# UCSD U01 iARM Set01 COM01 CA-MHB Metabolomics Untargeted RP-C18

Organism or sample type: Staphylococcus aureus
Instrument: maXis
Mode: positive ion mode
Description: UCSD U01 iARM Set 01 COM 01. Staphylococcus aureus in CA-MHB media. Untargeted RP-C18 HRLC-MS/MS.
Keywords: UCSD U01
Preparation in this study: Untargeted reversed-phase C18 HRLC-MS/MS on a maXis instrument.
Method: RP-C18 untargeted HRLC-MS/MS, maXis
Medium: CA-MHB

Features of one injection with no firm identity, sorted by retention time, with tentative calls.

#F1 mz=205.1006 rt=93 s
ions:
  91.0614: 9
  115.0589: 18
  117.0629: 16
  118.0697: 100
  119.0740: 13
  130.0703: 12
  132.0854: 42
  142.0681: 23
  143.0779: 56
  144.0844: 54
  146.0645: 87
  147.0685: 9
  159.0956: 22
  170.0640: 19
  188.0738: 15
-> Ion C11H13N2O2+, likely [M+H]+ of C11H12N2O2; structure open. Some main peaks are unassigned, so the spectrum may be mixed.

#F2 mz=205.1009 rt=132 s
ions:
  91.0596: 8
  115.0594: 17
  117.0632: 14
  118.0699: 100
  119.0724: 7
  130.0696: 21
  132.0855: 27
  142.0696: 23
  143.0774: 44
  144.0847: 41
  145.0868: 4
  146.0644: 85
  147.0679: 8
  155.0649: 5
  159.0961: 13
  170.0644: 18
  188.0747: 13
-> Ion formula C11H13N2O2+; adduct and structure open. Some main peaks are unassigned, so the spectrum may be mixed.

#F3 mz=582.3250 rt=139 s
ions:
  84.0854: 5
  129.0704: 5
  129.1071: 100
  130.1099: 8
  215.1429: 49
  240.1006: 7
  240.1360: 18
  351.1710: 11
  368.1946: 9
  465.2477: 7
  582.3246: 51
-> Ion C26H44N7O8+, likely [M+H]+ of C26H43N7O8; structure open.

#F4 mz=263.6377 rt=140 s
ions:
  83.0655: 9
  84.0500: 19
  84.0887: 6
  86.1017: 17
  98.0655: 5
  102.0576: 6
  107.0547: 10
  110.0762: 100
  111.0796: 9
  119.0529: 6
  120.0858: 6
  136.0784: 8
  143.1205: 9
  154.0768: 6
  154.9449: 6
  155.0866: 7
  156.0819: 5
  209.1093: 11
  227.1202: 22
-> No confident formula. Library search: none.

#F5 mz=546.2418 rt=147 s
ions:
  70.0721: 14
  119.0872: 6
  152.0628: 4
  199.0750: 10  # C13H11O2+
  203.1073: 100  # C13H15O2+
  204.1080: 12
  215.1434: 42  # C15H19O+
  216.1427: 4
  217.0854: 11  # C13H13O3+
  227.0701: 11  # C14H11O3+
  230.1163: 22
  245.0804: 28
  246.0843: 5
  316.1866: 8  # C14H26N3O5+
  331.1631: 7
-> Ion C22H36N5O11+, likely [M+H]+ of C22H35N5O11; structure open. Confidence 0.88.
Candidates for C22H35N5O11 [M+H]+, with the chance of each: 0.13 CC(C)C(NC(=O)C(CCC(=O)O)NC(=O)C(N)CC(=O)O)C(=O)N1CCCC1C(=O)NC(CO)C(=O)O (in silico) | 0.04 CC(C)C(NC(=O)C(CC(=O)O)NC(=O)C(N)CCC(=O)O)C(=O)N1CCCC1C(=O)NC(CO)C(=O)O (in silico) | 0.83 other

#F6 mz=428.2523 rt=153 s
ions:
  70.0717: 11
  86.1021: 9
  130.0547: 17
  147.0812: 58  # C10H11O+
  157.1378: 16
  227.1058: 11  # C15H15O2+
  244.1323: 100
  245.1348: 14
-> Ion C19H34N5O6+, likely [M+H]+ of C19H33N5O6; structure open. Likely class: Polypeptides. This scan alone may not settle the call. Confidence 0.91.
Candidates for C19H33N5O6 [M+H]+, with the chance of each: 0.07 CCC(C)C(NC(=O)C(C)N)C(=O)N1CCCC1C(=O)NC(CCC(N)=O)C(=O)O (in silico) | 0.04 CC(C)CC(NC(=O)C(C)N)C(=O)N1CCCC1C(=O)NC(CCC(N)=O)C(=O)O (in silico) | 0.89 other

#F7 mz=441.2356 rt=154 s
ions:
  70.0717: 19
  116.0758: 27
  147.0802: 11  # C10H11O+
  169.1373: 100
  170.1406: 11
  173.1338: 12  # C13H17+
  181.1038: 5
  197.1319: 49  # C15H17+
  198.1365: 8
  201.1268: 7  # C14H17O+
  209.0946: 4
  227.1062: 69  # C15H15O2+
  228.1101: 5
  229.1225: 6  # C15H17O2+
  230.1171: 6  # C14H16NO2+
  244.1332: 25  # C15H18NO2+ (loss of C5H15N3O5)
  245.1143: 5  # C10H17N2O5+ (loss of C10H16N2O2)
  326.1725: 29  # C15H24N3O5+ (loss of C5H9NO2)
  327.1789: 5  # C17H27O6+ (loss of C3H6N4O)
  344.1843: 4
  441.2342: 6  # precursor
-> Ion C20H33N4O7+, likely [M+H]+ of C20H32N4O7; structure open. Confidence 0.96.
Candidates for C20H32N4O7 [M+H]+, with the chance of each: 0.22 CC(C)C(NC(=O)C1CCCN1)C(=O)NC(CCC(=O)O)C(=O)N1CCCC1C(=O)O (in silico) | 0.78 other

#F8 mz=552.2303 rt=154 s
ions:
  70.0724: 7
  136.0803: 66
  137.0824: 5
  159.0804: 10  # C11H11O+
  187.0745: 7  # C12H11O2+
  203.1061: 100  # C13H15O2+
  204.1082: 9
  366.1703: 5  # C22H24NO4+ (loss of C2H10N4O6)
-> Tentatively CC(NC(=O)C(N)CC(=O)O)C(=O)NC(Cc1ccc(O)cc1)C(=O)N1CCCC1C(=O)NC(CO)C(=O)O or a related isomer (C24H33N5O10, [M+H]+). Confidence 0.55.
Candidates for C24H33N5O10 [M+H]+, with the chance of each: 0.55 CC(NC(=O)C(N)CC(=O)O)C(=O)NC(Cc1ccc(O)cc1)C(=O)N1CCCC1C(=O)NC(CO)C(=O)O | 0.45 other

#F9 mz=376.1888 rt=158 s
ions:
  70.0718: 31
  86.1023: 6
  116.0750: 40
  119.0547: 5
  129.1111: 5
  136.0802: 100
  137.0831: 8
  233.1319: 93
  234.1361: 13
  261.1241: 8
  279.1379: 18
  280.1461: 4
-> Ion formula C19H26N3O5+; adduct and structure open. Some main peaks are unassigned, so the spectrum may be mixed.

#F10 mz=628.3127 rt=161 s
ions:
  104.0581: 13
  129.1072: 8
  147.1174: 11  # C11H15+
  226.1581: 13  # C16H20N+
  238.1222: 4
  244.1680: 100
  245.1723: 16
  314.1189: 36
  315.1253: 5
  315.2044: 12
  385.1546: 5  # C16H25N4O5S+
  628.3126: 92  # precursor
-> Ion C27H46N7O8S+, likely [M+H]+ of C27H45N7O8S; structure open. Confidence 0.88.
Candidates for C27H45N7O8S [M+H]+, with the chance of each: 0.19 CSCCC(NC(=O)C(C)NC(=O)C1CCC(=O)N1)C(=O)NC(C)C(=O)N1CCCC1C(=O)NC(CCCCN)C(=O)O (in silico) | 0.81 other

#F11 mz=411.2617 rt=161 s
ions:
  70.0716: 10
  72.0871: 4
  116.0752: 17
  171.1530: 12
  213.1270: 100  # C15H17O+ (loss of C5H18N4O4)
  214.1299: 10
-> [M+H]+ of C20H34N4O5; probably CC(C)C(N)C(=O)NC(C(=O)N1CCCC1C(=O)N1CCCC1C(=O)O)C(C)C or a near isomer. Likely class: Polypeptides. Confidence 0.78.
Candidates for C20H34N4O5 [M+H]+, with the chance of each: 0.78 CC(C)C(N)C(=O)NC(C(=O)N1CCCC1C(=O)N1CCCC1C(=O)O)C(C)C | 0.22 other

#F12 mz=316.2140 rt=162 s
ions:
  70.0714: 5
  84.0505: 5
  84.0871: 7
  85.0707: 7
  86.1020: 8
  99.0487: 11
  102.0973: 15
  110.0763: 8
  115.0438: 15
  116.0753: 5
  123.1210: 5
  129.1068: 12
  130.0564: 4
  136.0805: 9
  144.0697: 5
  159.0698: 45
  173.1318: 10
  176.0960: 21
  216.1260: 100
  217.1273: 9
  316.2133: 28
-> Tentative composition C16H30NO5+. Some main peaks are unassigned, so the spectrum may be mixed.

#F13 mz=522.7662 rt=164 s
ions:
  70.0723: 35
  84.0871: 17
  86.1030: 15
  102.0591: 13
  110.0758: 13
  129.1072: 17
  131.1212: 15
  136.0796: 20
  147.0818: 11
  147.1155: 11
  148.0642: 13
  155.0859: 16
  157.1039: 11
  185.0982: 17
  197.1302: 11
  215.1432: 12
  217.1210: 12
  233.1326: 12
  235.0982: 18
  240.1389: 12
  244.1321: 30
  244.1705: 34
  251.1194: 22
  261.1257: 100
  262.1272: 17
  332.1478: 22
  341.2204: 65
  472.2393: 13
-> No confident formula. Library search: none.

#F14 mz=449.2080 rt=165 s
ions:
  70.0696: 9
  74.0664: 10
  84.0879: 6
  86.1019: 8
  102.0595: 6
  104.0586: 52
  110.0763: 22
  116.0760: 73
  129.1068: 16
  130.0903: 52
  136.0786: 7  # C5H14NOS+
  141.0709: 17  # C11H9+
  157.1015: 23  # C12H13+
  173.1334: 6  # C13H17+
  175.1115: 68  # C12H15O+
  176.1169: 6
  183.1517: 7
  185.0953: 100  # C13H13O+
  199.1114: 10  # C14H15O+
  201.1271: 7  # C14H17O+
  203.1057: 56
  205.1031: 8  # C13H17S+
  217.0855: 8  # C13H13O3+
  217.1236: 7  # C14H17O2+
  244.1264: 11
  247.1143: 34  # C15H19OS+
  279.1377: 10  # C11H23N2O4S+ (loss of C7H10N2O3)
  316.1371: 9
-> Tentatively CSCCC(NC(=O)C(NC(=O)C(N)C(C)O)C(C)O)C(=O)N1CCCC1C(=O)O or a related isomer (C18H32N4O7S, [M+H]+). Confidence 0.70.
Candidates for C18H32N4O7S [M+H]+, with the chance of each: 0.70 CSCCC(NC(=O)C(NC(=O)C(N)C(C)O)C(C)O)C(=O)N1CCCC1C(=O)O | 0.30 other

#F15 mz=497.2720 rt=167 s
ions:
  70.0711: 15
  86.1028: 7
  110.0774: 10
  127.0931: 31
  129.1085: 7
  133.0662: 7  # C9H9O+
  136.0798: 4
  155.0864: 49  # C12H11+
  156.0888: 7
  183.1548: 5
  187.1118: 5  # C13H15O+
  213.0909: 16  # C14H13O2+
  230.1172: 100  # C14H16NO2+
  231.1198: 14
  240.1431: 4
  240.1747: 8  # C17H22N+
  244.1288: 5  # C10H18N3O4+
  254.1555: 4  # C17H20NO+
  268.1707: 6  # C18H22NO+
-> Tentative composition C22H37N6O7+. Confidence 0.57.
Candidates for C22H36N6O7 [M+H]+, with the chance of each: 0.14 CCC(C)C(NC(=O)C1CCCN1C(=O)CN)C(=O)N1CCCC1C(=O)NC(CC(N)=O)C(=O)O | 0.86 other

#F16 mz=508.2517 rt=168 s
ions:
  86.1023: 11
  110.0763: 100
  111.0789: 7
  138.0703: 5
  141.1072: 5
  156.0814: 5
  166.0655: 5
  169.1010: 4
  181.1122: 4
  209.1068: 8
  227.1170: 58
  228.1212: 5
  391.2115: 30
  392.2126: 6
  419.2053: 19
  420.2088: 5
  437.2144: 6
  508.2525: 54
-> Ion C22H34N7O7+, likely [M+H]+ of C22H33N7O7; structure open.

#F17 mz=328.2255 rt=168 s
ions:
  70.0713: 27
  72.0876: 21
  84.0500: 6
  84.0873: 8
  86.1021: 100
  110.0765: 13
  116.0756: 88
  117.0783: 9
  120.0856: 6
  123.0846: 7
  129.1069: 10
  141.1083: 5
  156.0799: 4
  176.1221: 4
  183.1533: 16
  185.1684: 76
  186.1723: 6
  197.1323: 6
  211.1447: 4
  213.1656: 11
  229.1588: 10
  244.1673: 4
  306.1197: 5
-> Tentative composition C16H30N3O4+. Some main peaks are unassigned, so the spectrum may be mixed.

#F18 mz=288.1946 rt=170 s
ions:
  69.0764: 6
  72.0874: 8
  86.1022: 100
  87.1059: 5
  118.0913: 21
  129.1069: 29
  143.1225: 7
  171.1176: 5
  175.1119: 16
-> Tentative composition C13H26N3O4+. This scan alone may not settle the call. Some main peaks are unassigned, so the spectrum may be mixed.

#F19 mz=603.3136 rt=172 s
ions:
  70.0715: 10
  136.0798: 18
  147.0802: 14  # C10H11O+
  169.1382: 23
  197.1321: 28  # C15H17+
  215.1425: 5  # C15H19O+
  217.1222: 6  # C14H17O2+
  227.1069: 22  # C15H15O2+
  233.1317: 23  # C18H17+
  244.1322: 100
  245.1356: 11
  261.1264: 33
  262.1295: 5
  326.1729: 23
  327.1765: 5
  342.1825: 5  # C19H24N3O3+
  360.1930: 16  # C19H26N3O4+
  407.1930: 9  # C19H27N4O6+ (loss of C10H16N2O2)
  441.2351: 9  # C20H33N4O7+ (loss of C9H10N2O)
  489.2349: 21  # C24H33N4O7+ (loss of C5H10N2O)
  490.2408: 6
  504.2449: 7  # C24H34N5O7+ (loss of C5H9NO)
  603.3124: 18  # precursor
-> [M+H]+ of C29H42N6O8; probably CC(C)C(N)C(=O)N1CCCC1C(=O)NC(Cc1ccc(O)cc1)C(=O)N1CCCC1C(=O)NC(CCC(N)=O)C(=O)O or a near isomer. This scan alone may not settle the call. Confidence 0.73.
Candidates for C29H42N6O8 [M+H]+, with the chance of each: 0.73 CC(C)C(N)C(=O)N1CCCC1C(=O)NC(Cc1ccc(O)cc1)C(=O)N1CCCC1C(=O)NC(CCC(N)=O)C(=O)O | 0.27 other
